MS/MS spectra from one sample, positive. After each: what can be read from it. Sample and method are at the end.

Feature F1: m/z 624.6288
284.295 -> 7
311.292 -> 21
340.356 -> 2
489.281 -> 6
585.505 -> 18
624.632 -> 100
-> Best ion formula, uncertain: C40H82NO3+. It comes off at 661 s.

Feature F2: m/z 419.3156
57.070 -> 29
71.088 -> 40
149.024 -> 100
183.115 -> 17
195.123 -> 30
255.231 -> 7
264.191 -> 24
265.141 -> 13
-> Ion formula C26H43O4+; adduct and structure open. This scan alone may not settle the call. It comes off at 658 s.

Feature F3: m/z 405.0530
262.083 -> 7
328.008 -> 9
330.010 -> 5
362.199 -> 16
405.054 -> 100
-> Best ion formula, uncertain: C24H18ClS2+. This scan alone may not settle the call. It comes off at 659 s.

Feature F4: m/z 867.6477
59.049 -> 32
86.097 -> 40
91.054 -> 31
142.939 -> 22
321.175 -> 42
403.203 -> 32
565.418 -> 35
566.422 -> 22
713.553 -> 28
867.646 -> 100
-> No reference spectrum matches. Formula: undetermined. Low-mass fragments fit 91.054 C7H7+, 86.097 C5H12N+, 59.049 C3H7O+. It comes off at 664 s.

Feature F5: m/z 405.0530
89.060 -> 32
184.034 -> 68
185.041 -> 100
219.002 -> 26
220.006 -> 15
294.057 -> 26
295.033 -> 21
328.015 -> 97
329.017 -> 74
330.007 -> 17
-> C24H18ClS2+; most likely C24H18ClS2 as [M]+. No structure assigned. It comes off at 666 s.
Peak formulas, by exact mass: 184.034 C12H8S+•; 219.002 C12H8ClS+; 295.033 C18H12ClS+; 328.015 C18H13ClS2+•; 329.017 C21H10ClS+ (loss of C3H8S)
Ranked candidates for C24H18ClS2 [M]+: 7% (4-chlorophenyl)-phenyl-(4-phenylsulfanylphenyl)sulfanium, Clc1ccc([S+](c2ccccc2)c2ccc(Sc3ccccc3)cc2)cc1; 3% Clc1cc([S+](c2ccccc2)c2ccccc2)ccc1Sc1ccccc1 (in silico); 90% something else

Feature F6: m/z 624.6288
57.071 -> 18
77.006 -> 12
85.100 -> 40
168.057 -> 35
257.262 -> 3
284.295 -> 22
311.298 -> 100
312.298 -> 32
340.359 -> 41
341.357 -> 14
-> Best ion formula, uncertain: C40H82NO3+. This scan alone may not settle the call. It comes off at 661 s.

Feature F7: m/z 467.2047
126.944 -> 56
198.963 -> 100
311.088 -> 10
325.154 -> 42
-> Best ion formula, uncertain: C25H32NaO7+. This scan alone may not settle the call. Much of the strong signal is not assigned to this ion. It comes off at 669 s.

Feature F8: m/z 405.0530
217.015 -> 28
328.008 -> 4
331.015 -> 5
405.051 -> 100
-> C24H18ClS2+; most likely C24H18ClS2 as [M]+. No structure assigned. This scan alone may not settle the call. It comes off at 660 s.
Peak formulas, by exact mass: 217.015 C12H9S2+; 405.051 precursor

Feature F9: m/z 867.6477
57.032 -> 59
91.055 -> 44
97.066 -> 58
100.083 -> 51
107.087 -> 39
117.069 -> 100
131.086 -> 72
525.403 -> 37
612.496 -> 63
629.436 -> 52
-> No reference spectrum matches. Formula: undetermined. Low-mass fragments fit 117.069 C9H9+, 91.055 C7H7+. It comes off at 659 s.

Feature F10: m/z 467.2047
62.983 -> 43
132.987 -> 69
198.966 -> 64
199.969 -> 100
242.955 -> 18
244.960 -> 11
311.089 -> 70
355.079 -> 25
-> Best ion formula, uncertain: C25H32NaO7+. This scan alone may not settle the call. Much of the strong signal is not assigned to this ion. It comes off at 668 s.

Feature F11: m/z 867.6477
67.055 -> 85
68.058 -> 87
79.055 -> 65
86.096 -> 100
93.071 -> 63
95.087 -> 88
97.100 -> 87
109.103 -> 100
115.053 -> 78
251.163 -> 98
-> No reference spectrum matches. Formula: undetermined. Low-mass fragments fit 115.053 C9H7+, 93.071 C7H9+, 86.096 C5H12N+, 79.055 C6H7+, 67.055 C5H7+. It comes off at 664 s.

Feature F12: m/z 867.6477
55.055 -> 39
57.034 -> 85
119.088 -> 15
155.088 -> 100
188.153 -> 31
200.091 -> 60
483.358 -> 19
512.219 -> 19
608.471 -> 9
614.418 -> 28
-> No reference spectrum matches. Formula: undetermined. Low-mass fragments fit 57.034 C3H5O+, 55.055 C4H7+. It comes off at 664 s.

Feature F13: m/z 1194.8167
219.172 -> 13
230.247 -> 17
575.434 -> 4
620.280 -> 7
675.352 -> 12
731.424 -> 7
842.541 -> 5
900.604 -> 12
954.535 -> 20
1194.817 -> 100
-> Best ion formula, uncertain: C73H112NO12+. It comes off at 658 s.
Peak formulas, by exact mass: 230.247 C14H32NO+; 675.352 C40H51O9+; 731.424 C40H61NO11+•; 842.541 C48H76NO11+; 954.535 C56H76NO12+; 1194.817 precursor

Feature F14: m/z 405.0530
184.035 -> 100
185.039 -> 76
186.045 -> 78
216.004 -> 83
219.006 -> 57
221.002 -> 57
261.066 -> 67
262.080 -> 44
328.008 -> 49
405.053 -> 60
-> C24H18ClS2+; most likely C24H18ClS2 as [M]+. No structure assigned. It comes off at 663 s.

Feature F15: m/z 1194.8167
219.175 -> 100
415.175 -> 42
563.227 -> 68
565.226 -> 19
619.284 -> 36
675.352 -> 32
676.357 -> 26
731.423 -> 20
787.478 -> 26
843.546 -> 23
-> Best ion formula, uncertain: C73H112NO12+. It comes off at 658 s.
Peak formulas, by exact mass: 219.175 C15H23O+; 415.175 C23H27O7+; 675.352 C40H51O9+; 676.357 C40H52O9+•; 731.423 C40H61NO11+•; 787.478 C48H67O9+

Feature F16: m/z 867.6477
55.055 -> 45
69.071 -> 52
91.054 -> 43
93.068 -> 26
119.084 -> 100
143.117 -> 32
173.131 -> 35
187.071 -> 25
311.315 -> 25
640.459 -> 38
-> Best ion formula, uncertain: C55H88NaO6+. It comes off at 661 s.

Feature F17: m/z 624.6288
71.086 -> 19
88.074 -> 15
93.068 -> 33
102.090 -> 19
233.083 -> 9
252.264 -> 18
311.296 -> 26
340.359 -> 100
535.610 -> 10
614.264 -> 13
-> Best ion formula, uncertain: C40H82NO3+. It comes off at 667 s.
Peak formulas, by exact mass: 71.086 C5H11+; 311.296 C20H39O2+; 340.359 C22H46NO+

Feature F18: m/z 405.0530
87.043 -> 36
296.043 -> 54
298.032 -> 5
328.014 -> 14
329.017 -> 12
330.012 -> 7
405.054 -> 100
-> Best ion formula, uncertain: C24H18ClS2+. This scan alone may not settle the call. It comes off at 669 s.
Peak formulas, by exact mass: 296.043 C18H13ClS+•; 328.014 C18H13ClS2+•; 329.017 C21H10ClS+ (loss of C3H8S); 405.054 precursor

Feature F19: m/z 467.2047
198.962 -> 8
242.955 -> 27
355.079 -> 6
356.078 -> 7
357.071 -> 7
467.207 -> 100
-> Best ion formula, uncertain: C25H32NaO7+. This scan alone may not settle the call. It comes off at 669 s.

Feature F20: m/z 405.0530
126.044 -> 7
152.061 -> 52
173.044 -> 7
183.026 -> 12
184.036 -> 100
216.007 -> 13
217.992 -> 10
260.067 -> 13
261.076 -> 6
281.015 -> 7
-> Best ion formula, uncertain: C24H18ClS2+. This scan alone may not settle the call. It comes off at 665 s.

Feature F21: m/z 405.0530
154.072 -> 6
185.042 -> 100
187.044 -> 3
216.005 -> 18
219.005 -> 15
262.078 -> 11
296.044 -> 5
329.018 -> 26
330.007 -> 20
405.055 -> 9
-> C24H18ClS2+; most likely C24H18ClS2 as [M]+. No structure assigned. It comes off at 659 s.
Peak formulas, by exact mass: 185.042 C12H9S+; 216.005 C12H8S2+•; 329.018 C21H10ClS+ (loss of C3H8S); 405.055 precursor
Ranked candidates for C24H18ClS2 [M]+: 7% (4-chlorophenyl)-phenyl-(4-phenylsulfanylphenyl)sulfanium, Clc1ccc([S+](c2ccccc2)c2ccc(Sc3ccccc3)cc2)cc1; 3% Clc1cc([S+](c2ccccc2)c2ccccc2)ccc1Sc1ccccc1 (in silico); 90% something else

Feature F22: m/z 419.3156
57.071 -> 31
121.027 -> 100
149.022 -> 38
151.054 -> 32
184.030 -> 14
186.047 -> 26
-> Ion formula C26H43O4+; adduct and structure open. Much of the strong signal is not assigned to this ion. It comes off at 658 s.

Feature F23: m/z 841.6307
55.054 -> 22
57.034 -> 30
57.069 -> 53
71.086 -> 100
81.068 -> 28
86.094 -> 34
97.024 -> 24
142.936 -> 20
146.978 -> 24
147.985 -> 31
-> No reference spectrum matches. Formula: undetermined. Low-mass fragments fit 71.086 C5H11+, 57.069 C4H9+, 57.034 C3H5O+, 55.054 C4H7+. It comes off at 662 s.

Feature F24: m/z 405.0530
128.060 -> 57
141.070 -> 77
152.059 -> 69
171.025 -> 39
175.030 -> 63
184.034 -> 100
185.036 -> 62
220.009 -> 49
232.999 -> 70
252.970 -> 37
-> Best ion formula, uncertain: C24H18ClS2+. This scan alone may not settle the call. It comes off at 659 s.

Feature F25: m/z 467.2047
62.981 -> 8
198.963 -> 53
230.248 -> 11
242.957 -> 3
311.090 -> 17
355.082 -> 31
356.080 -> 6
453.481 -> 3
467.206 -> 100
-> Best ion formula, uncertain: C25H32NaO7+. This scan alone may not settle the call. It comes off at 668 s.

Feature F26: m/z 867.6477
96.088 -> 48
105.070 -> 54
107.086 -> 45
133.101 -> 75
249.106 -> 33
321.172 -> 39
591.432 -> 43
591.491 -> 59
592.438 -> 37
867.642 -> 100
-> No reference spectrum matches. Formula: undetermined. Low-mass fragments fit 133.101 C10H13+, 107.086 C8H11+, 105.070 C8H9+. It comes off at 666 s.

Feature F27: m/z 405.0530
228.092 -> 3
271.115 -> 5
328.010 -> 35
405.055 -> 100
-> Best ion formula, uncertain: C24H18ClS2+. This scan alone may not settle the call. It comes off at 665 s.

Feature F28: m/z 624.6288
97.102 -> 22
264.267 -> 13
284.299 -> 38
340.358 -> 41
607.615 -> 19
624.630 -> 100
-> Probably Cer 40:0;O2, C40H81NO3, as [M+H]+. It comes off at 667 s.

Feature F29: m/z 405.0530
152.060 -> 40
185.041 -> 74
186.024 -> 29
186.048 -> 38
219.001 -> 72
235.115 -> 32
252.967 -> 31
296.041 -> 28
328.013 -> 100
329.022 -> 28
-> C24H18ClS2+; most likely C24H18ClS2 as [M]+. No structure assigned. It comes off at 660 s.

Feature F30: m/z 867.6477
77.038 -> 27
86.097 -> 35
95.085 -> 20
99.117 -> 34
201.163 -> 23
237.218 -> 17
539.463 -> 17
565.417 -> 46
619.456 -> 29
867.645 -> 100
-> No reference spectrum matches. Formula: undetermined. Low-mass fragments fit 99.117 C7H15+, 95.085 C7H11+, 86.097 C5H12N+, 77.038 C6H5+. It comes off at 663 s.

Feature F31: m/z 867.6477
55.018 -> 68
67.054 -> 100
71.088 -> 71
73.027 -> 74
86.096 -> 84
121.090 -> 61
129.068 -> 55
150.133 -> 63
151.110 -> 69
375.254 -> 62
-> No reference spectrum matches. Formula: undetermined. Low-mass fragments fit 86.096 C5H12N+, 67.054 C5H7+, 55.018 C3H3O+. It comes off at 660 s.

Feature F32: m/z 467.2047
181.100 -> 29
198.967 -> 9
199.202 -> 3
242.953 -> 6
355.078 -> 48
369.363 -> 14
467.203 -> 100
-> Best ion formula, uncertain: C25H32NaO7+. This scan alone may not settle the call. It comes off at 665 s.
Peak formulas, by exact mass: 181.100 C14H13+; 355.078 C17H16NaO7+; 467.203 precursor

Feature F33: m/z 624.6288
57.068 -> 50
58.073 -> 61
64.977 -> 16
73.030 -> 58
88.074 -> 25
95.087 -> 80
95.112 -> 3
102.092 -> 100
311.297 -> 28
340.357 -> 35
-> Ion formula C40H82NO3+; adduct and structure open. It comes off at 667 s.

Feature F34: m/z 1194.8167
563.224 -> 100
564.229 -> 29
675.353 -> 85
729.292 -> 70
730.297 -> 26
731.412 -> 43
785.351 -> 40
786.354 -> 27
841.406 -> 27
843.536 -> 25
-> Best ion formula, uncertain: C73H112NO12+. This ion alone may not settle the call. It comes off at 658 s.
Peak formulas, by exact mass: 675.353 C40H51O9+; 729.292 C41H45O12+; 731.412 C44H59O9+; 785.351 C45H53O12+; 843.536 C52H75O9+

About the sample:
Organism or sample type: Tunicata
Acquired on: 6545 Q-TOF LC/MS
Study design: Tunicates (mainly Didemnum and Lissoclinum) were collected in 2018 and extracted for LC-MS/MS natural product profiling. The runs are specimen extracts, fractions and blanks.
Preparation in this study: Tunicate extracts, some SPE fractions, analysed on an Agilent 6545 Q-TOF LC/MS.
Method: Agilent 6545 Q-TOF LC/MS
Material: tunicate
Title: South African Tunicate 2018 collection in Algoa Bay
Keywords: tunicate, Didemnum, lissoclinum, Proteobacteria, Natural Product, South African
